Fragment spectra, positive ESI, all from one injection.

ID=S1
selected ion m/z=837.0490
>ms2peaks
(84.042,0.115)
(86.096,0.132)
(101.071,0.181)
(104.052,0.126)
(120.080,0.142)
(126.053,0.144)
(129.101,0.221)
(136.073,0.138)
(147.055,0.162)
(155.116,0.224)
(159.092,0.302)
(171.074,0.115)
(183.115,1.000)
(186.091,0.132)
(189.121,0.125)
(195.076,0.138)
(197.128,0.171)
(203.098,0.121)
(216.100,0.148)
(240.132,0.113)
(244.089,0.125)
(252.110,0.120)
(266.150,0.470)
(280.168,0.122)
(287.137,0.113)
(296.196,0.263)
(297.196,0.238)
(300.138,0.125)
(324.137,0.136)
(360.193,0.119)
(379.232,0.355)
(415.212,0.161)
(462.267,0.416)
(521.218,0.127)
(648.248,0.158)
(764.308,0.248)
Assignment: Low-mass fragments fit 120.080 C8H10N+, 101.071 C4H9N2O+, 86.096 C5H12N+. Eluted at 4.3 min.

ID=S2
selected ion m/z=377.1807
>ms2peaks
(83.032,0.078)
(83.046,0.185)
(84.050,0.067)
(86.039,0.071)
(87.044,0.347) (C4H7O2+)
(101.059,1.000) (C5H9O2+)
(102.063,0.070)
(105.056,0.110)
(107.055,0.070)
(110.092,0.075)
(115.040,0.065) (C5H7O3+)
(120.078,0.168)
(134.098,0.073)
(139.056,0.076)
(141.994,0.069)
(145.084,0.096)
(155.068,0.229)
(158.097,0.077)
(162.078,0.074)
(168.087,0.069)
(169.084,0.097) (C9H13O3+)
(173.081,0.186) (C8H13O4+)
(187.093,0.138)
(190.095,0.081)
(191.091,0.065) (C8H15O5+)
(194.087,0.065)
(199.074,0.077) (C13H11O2+)
(205.107,0.101) (C9H17O5+)
(218.095,0.086)
(244.045,0.100)
(246.060,0.066)
(249.021,0.068)
(277.187,0.071)
(282.097,0.073)
(299.227,0.077)
(329.192,0.069)
Assignment: Ion C17H29O9+, likely [M+H]+ of C17H28O9; structure open. Confidence 0.74. Eluted at 4.4 min.
Possible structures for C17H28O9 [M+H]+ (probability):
0.11 COC(=O)CC(C)OC(=O)CC(C)OC(=O)CC(C)OC(=O)CC(C)O (in silico)
0.89 not listed

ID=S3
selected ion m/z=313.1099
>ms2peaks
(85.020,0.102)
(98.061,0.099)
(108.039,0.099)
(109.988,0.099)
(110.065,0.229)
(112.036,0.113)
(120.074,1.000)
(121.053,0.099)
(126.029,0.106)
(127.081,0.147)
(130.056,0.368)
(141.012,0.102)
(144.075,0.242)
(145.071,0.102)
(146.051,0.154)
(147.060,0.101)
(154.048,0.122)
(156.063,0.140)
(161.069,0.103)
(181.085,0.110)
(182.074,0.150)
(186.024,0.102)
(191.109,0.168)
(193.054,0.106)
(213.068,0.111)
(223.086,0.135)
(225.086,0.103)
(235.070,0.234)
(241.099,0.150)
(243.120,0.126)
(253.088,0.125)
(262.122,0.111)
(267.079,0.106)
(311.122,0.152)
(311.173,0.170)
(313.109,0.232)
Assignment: Losses from the precursor: C2H4O2 to 253.088. Low-mass fragments fit 144.075 C5H10N3O2+. Eluted at 3.8 min.

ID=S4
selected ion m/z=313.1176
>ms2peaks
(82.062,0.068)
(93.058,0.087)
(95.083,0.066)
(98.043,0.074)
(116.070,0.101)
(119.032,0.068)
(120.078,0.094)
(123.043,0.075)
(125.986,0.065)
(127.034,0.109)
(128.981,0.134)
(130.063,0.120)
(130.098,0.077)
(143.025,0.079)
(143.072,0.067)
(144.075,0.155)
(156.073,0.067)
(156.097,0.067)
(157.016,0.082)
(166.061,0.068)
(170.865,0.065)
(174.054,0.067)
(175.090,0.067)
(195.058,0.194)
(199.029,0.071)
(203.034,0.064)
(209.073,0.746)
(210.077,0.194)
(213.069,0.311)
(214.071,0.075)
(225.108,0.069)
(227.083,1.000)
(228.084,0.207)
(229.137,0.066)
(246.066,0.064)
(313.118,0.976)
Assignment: Low-mass fragments fit 116.070 C5H10NO2+. Eluted at 3.8 min.

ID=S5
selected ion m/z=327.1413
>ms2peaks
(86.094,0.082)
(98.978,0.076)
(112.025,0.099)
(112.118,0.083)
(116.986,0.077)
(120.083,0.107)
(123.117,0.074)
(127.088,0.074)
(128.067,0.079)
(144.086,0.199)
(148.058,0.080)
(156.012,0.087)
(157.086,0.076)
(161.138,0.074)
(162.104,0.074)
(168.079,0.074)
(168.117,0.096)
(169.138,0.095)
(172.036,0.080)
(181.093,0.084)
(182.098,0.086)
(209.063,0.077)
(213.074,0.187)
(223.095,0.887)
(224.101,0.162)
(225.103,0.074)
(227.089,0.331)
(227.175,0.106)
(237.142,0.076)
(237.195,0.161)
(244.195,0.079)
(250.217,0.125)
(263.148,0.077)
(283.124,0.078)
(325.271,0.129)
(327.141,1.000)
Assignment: Low-mass fragments fit 161.138 C6H17N4O+, 157.086 C8H13O3+, 123.117 C9H15+. Eluted at 4.5 min.

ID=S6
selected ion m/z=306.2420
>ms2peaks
(84.075,0.041)
(91.054,0.637) (C7H7+)
(92.057,0.132)
(105.071,0.042)
(118.052,0.042)
(120.081,0.085) (C8H10N+)
(121.091,0.047)
(144.046,0.040)
(154.101,0.049)
(168.078,0.055)
(174.052,0.054)
(177.101,0.056)
(184.018,0.053)
(206.084,0.172)
(207.090,0.065)
(208.071,0.068)
(214.121,0.068)
(214.180,1.000) (C12H24NO2+)
(215.119,0.040)
(215.184,0.100)
(216.183,0.042)
(221.078,0.055)
(234.064,0.061)
(235.086,0.053)
(236.065,0.049)
(240.009,0.090)
(241.008,0.049)
(259.088,0.045)
(260.044,0.041)
(262.061,0.039)
(263.081,0.217)
(281.093,0.067)
(287.076,0.104)
(303.073,0.045)
(303.229,0.040)
(306.241,0.488) (C19H32NO2+ precursor)
Assignment: Ion formula probably C19H32NO2+. Confidence 0.86. Eluted at 4.1 min.

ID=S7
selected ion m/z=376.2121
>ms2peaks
(84.042,0.077)
(84.078,0.138)
(86.094,0.256)
(98.058,0.082)
(102.049,0.086)
(104.049,0.356) (C7H6N+)
(110.066,0.119)
(112.080,0.068)
(120.077,1.000)
(121.078,0.150)
(124.107,0.162)
(128.101,0.065)
(129.100,0.096)
(132.078,0.089)
(144.076,0.084)
(155.075,0.082)
(156.074,0.071)
(157.101,0.077) (C12H13+)
(160.083,0.113)
(166.083,0.143)
(169.130,0.097)
(172.111,0.836) (C12H14N+)
(173.065,0.068)
(173.112,0.090)
(183.089,0.086)
(183.146,0.493)
(184.150,0.091)
(185.163,0.071)
(211.142,0.109)
(217.129,0.799)
(245.176,0.072)
(263.131,0.125) (C18H17NO+•)
(279.073,0.076)
(279.163,0.153) (C19H21NO+•)
(330.171,0.071)
(330.656,0.073)
Assignment: Ion formula probably C21H30NO5+. Confidence 0.53. Eluted at 3.5 min.

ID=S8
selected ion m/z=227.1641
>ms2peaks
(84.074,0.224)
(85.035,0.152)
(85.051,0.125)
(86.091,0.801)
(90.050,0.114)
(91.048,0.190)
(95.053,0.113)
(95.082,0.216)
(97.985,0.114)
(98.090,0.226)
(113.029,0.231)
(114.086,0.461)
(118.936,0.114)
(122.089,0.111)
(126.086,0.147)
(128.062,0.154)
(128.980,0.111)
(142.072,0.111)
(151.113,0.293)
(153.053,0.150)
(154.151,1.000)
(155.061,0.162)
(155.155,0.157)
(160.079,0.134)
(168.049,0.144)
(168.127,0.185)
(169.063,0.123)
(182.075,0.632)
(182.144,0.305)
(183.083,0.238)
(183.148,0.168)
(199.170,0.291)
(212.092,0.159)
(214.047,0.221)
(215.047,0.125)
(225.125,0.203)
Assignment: Ion formula probably C13H23O3+. This spectrum alone may not be enough to confirm it. Some main peaks are unassigned, so the spectrum may be mixed. Eluted at 3.8 min.

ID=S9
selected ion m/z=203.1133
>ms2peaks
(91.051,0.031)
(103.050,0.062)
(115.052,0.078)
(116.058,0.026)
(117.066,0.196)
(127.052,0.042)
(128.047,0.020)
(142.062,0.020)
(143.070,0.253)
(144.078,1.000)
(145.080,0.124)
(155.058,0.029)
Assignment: Low-mass fragments fit 143.070 C7H11O3+, 103.050 C3H7N2O2+. Ranked ion formulas (unconfirmed): C7H15N4O3+ 0.36. Eluted at 3.7 min.

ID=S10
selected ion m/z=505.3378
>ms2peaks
(84.079,0.099)
(86.097,0.128) (C5H12N+)
(102.053,0.070)
(120.081,1.000) (C8H10N+)
(121.084,0.088)
(127.085,0.169) (C6H11N2O+)
(129.100,0.122)
(137.078,0.072)
(138.055,0.134) (C7H8NO2+)
(139.053,0.063) (C11H7+)
(143.081,0.115) (C6H11N2O2+)
(144.081,0.112) (C10H10N+)
(155.117,0.072) (C8H15N2O+)
(159.091,0.066) (C10H11N2+)
(170.059,0.094) (C11H8NO+)
(181.092,0.066) (C4H13N4O4+)
(199.107,0.065) (C9H15N2O3+)
(199.181,0.411) (C11H23N2O+)
(200.185,0.072)
(204.087,0.062) (C8H14NO5+)
(217.089,0.063)
(227.175,0.151) (C12H23N2O2+)
(255.109,0.062) (C10H15N4O4+)
(259.107,0.087) (C14H15N2O3+)
(259.143,0.068) (C15H19N2O2+)
(261.159,0.084) (C15H21N2O2+)
(267.155,0.067)
(268.150,0.065)
(274.155,0.059) (C15H20N3O2+)
(279.166,0.216) (C10H23N4O5+)
(301.139,0.070)
(323.147,0.086)
(326.153,0.083)
(480.254,0.070)
(485.293,0.063)
(503.288,0.061)
Assignment: Ion C27H45N4O5+, likely [M+H]+ of C27H44N4O5; structure open. A better scan would help confirm this. Confidence 0.84. Eluted at 4.2 min.

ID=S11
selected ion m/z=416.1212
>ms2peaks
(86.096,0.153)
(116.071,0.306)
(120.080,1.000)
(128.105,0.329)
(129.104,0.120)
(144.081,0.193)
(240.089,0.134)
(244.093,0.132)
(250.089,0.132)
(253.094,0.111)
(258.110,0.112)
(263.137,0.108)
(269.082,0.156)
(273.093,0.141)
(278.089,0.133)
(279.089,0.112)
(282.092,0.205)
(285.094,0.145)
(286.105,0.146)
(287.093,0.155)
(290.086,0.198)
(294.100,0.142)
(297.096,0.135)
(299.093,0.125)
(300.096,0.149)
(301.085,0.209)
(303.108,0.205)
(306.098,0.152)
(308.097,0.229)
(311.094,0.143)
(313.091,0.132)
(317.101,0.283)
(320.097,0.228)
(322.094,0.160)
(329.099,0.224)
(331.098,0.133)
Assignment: Losses from the precursor: C6H8O6 to 240.089. Low-mass fragments fit 144.081 C10H10N+, 120.080 C8H10N+, 116.071 C5H10NO2+, 86.096 C5H12N+. Eluted at 4.1 min.

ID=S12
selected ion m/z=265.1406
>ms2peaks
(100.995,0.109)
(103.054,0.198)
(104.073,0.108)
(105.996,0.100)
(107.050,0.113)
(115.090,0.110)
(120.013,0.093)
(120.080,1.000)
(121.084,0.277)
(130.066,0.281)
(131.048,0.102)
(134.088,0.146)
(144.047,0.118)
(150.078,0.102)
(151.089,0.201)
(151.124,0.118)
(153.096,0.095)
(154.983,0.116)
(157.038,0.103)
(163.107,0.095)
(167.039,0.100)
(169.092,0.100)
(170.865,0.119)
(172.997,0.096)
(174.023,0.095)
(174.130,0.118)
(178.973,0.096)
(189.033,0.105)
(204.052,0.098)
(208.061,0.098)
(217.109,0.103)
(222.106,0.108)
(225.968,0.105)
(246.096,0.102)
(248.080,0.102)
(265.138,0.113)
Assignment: Low-mass fragments fit 163.107 C6H15N2O3+, 120.080 C8H10N+. Eluted at 4.1 min.

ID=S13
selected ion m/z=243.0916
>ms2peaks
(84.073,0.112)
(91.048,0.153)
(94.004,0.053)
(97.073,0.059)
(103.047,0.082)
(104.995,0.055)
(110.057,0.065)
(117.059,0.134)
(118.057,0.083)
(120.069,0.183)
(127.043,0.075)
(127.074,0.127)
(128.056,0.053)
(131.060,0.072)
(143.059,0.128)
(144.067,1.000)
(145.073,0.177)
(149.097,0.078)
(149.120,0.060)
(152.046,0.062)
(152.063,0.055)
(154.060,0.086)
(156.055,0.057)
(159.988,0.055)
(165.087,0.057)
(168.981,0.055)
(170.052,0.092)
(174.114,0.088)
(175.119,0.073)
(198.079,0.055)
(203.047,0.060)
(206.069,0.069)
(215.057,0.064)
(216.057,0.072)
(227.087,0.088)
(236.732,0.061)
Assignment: Low-mass fragments fit 149.097 C10H13O+. Ranked ion formulas (unconfirmed): C17H11N2+ 0.38. Eluted at 3.6 min.

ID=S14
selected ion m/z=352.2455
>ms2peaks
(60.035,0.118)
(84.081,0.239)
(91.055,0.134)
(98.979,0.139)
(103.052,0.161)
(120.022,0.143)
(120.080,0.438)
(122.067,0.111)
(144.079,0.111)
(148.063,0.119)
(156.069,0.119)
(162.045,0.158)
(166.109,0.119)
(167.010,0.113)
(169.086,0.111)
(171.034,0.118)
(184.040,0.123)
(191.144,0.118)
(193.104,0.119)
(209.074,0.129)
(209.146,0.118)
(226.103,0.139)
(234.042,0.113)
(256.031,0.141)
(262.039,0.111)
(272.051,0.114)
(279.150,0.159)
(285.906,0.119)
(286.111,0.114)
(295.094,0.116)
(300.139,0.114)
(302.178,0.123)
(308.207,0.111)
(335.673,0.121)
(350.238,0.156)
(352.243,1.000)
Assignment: Low-mass fragments fit 120.080 C8H10N+, 84.081 C5H10N+. Eluted at 4.3 min.

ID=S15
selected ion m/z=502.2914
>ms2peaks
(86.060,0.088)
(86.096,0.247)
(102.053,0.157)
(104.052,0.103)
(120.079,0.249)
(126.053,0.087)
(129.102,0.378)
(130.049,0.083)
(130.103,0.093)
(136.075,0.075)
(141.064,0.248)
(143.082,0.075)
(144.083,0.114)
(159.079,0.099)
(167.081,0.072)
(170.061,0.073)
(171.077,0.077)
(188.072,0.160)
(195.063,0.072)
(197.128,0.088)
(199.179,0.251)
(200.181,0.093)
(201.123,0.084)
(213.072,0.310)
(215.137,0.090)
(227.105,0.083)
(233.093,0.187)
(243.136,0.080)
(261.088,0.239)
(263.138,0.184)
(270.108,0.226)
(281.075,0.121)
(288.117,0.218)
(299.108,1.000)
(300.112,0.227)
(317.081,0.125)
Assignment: Low-mass fragments fit 130.049 C5H8NO3+, 86.096 C5H12N+, 86.060 C4H8NO+. Eluted at 3.5 min.

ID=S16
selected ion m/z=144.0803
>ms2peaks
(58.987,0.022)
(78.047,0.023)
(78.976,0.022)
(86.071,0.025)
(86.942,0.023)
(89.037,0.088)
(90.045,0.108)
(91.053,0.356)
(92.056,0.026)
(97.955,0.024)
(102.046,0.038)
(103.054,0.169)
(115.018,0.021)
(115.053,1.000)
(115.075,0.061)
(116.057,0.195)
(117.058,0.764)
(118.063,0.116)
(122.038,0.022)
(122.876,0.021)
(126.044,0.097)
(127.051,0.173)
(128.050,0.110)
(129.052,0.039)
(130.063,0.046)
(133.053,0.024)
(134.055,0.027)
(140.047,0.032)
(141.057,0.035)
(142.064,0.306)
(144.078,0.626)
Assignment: Low-mass fragments fit 142.064 C10H8N+, 115.053 C9H7+, 103.054 C8H7+. Eluted at 3.5 min.

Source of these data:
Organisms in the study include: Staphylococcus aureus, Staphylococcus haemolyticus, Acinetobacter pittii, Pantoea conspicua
Instrument: maXis
Preparation in this study: 50% MeOH extraction of bacterial isolates; C18 reversed-phase UHPLC, Bruker maXis Impact QTOF, positive mode LC-MS/MS, 5 uL injection.
Sample metadata: material: bacterial isolate extract; method: C18 reversed phase, positive mode, maXis Impact; extract: 50% methanol
Dataset: Metabolome vs Metagenome Project
Keywords: Bacteria, ISS
